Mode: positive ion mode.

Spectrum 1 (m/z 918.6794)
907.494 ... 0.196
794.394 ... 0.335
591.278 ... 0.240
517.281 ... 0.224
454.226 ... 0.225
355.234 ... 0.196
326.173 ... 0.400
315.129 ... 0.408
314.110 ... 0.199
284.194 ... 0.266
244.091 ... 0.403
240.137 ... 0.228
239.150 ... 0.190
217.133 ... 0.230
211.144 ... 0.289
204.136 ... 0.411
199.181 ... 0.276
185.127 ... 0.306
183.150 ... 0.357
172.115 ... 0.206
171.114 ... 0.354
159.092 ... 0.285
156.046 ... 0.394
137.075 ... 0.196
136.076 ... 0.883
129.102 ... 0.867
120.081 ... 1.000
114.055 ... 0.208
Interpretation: Low-mass fragments fit 120.081 C8H10N+, 114.055 C5H8NO2+. No confident formula. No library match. Observed at 7.4 min.

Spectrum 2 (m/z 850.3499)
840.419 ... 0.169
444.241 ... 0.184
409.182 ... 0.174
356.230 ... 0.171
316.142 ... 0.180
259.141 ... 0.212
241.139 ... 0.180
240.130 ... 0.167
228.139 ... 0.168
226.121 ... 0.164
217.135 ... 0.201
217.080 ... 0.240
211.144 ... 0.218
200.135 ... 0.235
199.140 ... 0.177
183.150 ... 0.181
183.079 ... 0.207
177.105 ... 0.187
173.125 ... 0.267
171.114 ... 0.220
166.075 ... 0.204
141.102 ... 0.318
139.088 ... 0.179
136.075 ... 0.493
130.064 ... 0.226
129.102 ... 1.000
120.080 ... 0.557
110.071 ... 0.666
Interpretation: Low-mass fragments fit 120.080 C8H10N+. No confident formula. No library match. Observed at 7.2 min.

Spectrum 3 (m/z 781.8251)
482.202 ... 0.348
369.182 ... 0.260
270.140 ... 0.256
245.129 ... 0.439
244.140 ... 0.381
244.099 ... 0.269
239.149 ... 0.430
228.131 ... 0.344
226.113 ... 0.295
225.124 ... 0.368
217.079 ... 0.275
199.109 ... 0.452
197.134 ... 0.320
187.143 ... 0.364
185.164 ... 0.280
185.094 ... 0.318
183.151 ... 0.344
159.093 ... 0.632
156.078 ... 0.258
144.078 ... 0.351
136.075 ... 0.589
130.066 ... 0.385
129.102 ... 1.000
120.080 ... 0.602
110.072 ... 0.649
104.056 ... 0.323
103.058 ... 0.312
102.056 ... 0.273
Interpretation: Low-mass fragments fit 130.066 C9H8N+, 120.080 C8H10N+. No confident formula. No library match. Observed at 7.3 min.

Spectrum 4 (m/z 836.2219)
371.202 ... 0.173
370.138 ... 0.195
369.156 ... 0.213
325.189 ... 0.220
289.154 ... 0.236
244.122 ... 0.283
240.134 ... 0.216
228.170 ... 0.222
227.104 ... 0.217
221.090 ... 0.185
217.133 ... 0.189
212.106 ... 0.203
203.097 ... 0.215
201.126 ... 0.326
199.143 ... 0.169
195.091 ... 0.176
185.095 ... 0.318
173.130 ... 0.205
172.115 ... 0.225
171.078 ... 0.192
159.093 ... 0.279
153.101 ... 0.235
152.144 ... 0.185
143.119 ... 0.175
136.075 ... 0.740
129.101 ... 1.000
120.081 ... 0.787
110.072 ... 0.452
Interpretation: Low-mass fragments fit 152.144 C10H18N+, 120.081 C8H10N+. No confident formula. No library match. Observed at 7.2 min.

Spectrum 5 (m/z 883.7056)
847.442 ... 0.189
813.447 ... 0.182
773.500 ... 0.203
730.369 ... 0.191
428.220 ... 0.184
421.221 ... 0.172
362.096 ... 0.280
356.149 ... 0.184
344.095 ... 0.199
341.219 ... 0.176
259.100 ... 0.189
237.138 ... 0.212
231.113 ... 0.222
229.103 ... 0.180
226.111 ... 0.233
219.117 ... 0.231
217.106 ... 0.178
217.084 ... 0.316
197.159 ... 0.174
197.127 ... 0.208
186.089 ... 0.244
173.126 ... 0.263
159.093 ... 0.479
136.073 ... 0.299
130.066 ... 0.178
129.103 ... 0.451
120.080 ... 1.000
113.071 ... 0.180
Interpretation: Low-mass fragments fit 130.066 C9H8N+, 129.103 C6H13N2O+, 113.071 C5H9N2O+. No confident formula. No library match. Observed at 7.7 min.

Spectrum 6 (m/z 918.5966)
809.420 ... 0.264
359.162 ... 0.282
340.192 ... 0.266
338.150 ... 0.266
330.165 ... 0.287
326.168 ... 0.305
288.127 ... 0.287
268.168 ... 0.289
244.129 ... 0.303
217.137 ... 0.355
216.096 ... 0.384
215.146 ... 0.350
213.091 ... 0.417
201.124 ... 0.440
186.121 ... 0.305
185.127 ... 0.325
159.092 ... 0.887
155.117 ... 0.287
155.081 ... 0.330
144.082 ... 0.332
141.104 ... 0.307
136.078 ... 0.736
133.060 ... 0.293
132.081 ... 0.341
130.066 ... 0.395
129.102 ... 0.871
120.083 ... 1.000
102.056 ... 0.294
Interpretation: Low-mass fragments fit 132.081 C9H10N+, 102.056 C4H8NO2+. No confident formula. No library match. Observed at 7.1 min.

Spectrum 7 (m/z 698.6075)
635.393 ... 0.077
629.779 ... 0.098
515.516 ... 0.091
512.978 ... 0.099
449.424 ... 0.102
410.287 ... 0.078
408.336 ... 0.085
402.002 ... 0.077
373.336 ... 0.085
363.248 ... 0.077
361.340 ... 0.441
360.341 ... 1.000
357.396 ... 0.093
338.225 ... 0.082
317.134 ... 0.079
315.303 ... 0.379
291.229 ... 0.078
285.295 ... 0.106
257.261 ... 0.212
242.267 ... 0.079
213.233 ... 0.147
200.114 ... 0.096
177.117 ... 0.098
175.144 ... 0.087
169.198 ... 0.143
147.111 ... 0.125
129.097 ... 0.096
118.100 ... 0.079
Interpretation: Low-mass fragments fit 147.111 C6H15N2O2+. No confident formula. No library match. Observed at 12.6 min.

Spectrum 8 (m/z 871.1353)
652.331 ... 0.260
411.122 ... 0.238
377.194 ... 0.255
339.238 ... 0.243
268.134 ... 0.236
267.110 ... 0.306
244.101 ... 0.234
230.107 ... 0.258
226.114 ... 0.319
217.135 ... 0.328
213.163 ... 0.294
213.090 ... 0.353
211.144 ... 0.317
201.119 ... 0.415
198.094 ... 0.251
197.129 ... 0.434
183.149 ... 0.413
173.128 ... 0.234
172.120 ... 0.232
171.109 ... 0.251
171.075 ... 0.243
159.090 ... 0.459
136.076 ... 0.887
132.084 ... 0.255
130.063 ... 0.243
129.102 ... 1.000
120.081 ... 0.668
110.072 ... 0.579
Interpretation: Low-mass fragments fit 120.081 C8H10N+. No confident formula. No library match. Observed at 7.3 min.

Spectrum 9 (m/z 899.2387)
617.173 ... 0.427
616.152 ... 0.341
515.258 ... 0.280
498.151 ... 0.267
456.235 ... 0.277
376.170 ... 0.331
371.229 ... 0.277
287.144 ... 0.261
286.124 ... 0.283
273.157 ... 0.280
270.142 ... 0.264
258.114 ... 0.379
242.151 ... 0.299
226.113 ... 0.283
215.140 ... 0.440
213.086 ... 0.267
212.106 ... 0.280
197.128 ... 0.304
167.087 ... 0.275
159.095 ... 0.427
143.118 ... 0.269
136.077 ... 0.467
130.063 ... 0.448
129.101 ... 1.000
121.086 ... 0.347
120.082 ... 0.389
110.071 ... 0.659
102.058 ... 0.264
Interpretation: Low-mass fragments fit 121.086 C5H13O3+, 120.082 C8H10N+. No confident formula. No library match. Observed at 7.6 min.

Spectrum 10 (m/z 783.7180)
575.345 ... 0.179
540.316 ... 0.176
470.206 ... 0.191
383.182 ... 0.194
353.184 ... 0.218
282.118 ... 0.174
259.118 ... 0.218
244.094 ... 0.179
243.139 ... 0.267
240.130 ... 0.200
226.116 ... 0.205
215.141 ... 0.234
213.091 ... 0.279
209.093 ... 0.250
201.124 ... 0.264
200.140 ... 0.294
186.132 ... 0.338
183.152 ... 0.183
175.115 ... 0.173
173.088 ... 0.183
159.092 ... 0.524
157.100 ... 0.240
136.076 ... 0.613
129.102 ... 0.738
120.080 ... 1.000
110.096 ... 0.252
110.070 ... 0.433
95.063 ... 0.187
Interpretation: Low-mass fragments fit 120.080 C8H10N+, 110.096 C7H12N+. No confident formula. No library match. Observed at 7.3 min.

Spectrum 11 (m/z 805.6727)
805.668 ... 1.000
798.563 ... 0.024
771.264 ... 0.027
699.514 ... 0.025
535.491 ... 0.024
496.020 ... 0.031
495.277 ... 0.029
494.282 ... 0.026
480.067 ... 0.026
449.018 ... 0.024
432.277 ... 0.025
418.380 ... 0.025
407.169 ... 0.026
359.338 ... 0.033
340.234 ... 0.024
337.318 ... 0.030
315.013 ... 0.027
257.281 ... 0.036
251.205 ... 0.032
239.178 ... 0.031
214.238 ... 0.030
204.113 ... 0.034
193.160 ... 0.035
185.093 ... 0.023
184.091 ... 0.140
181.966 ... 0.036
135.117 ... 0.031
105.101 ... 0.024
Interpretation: Low-mass fragments fit 135.117 C10H15+, 105.101 C4H13N2O+. No confident formula. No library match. Observed at 12.7 min.

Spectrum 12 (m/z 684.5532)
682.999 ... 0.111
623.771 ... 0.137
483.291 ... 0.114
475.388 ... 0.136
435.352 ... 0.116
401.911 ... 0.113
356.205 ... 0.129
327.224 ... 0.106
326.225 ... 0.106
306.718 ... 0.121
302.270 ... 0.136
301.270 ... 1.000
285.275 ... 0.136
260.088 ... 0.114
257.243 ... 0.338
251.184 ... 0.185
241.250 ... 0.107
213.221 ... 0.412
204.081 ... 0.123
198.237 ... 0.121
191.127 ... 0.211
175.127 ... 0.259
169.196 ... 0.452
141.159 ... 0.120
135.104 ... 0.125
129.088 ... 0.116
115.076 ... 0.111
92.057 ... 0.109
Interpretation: Low-mass fragments fit 169.196 C12H25+, 115.076 C6H11O2+. Candidate ion formulas, none certain: C38H74N3O7+ (71% of fragment height). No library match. Observed at 12.1 min.

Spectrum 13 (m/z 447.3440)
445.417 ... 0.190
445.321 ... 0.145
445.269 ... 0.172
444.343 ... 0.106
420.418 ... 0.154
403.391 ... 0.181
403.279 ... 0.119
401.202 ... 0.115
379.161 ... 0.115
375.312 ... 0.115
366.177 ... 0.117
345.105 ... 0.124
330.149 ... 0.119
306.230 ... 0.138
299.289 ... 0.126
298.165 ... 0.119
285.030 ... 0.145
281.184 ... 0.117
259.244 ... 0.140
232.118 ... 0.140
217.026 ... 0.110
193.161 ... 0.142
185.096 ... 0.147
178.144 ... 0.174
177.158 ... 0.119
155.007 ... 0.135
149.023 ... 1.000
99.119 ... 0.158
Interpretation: Best ion formula, uncertain: C28H47O4+. Some main peaks are unassigned, so the spectrum may be mixed. Observed at 13.9 min.

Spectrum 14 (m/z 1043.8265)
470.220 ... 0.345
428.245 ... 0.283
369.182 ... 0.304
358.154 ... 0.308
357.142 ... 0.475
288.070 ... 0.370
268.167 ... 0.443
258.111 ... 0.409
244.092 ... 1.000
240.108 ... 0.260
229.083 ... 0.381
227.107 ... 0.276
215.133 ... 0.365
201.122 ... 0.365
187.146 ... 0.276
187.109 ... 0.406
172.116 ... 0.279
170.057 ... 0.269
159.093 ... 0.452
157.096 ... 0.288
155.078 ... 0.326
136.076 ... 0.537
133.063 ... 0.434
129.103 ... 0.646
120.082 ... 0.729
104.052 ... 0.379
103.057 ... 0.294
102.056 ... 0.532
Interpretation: Low-mass fragments fit 136.076 C8H10NO+, 129.103 C6H13N2O+, 120.082 C8H10N+, 102.056 C4H8NO2+. No confident formula. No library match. Observed at 7.1 min.

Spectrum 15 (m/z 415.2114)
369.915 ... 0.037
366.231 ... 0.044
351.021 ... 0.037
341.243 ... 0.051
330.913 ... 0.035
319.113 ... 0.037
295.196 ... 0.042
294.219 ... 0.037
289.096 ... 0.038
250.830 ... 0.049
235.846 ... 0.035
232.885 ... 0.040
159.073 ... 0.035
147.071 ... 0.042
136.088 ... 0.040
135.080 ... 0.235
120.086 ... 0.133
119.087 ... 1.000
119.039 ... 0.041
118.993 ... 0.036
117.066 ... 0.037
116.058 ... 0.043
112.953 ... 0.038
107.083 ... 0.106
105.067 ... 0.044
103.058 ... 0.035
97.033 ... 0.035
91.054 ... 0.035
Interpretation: Ion C24H31O6+, likely [M+H]+ of C24H30O6; structure open. Observed at 7.9 min.
Fragment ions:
- 135.080: C9H11O+
- 119.087: C9H11+

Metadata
Species: Homo sapiens
Instrument: maXis
Sample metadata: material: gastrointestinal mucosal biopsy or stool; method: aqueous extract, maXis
Study: Human dataset
Keywords: Human, Gastrointestinal tract
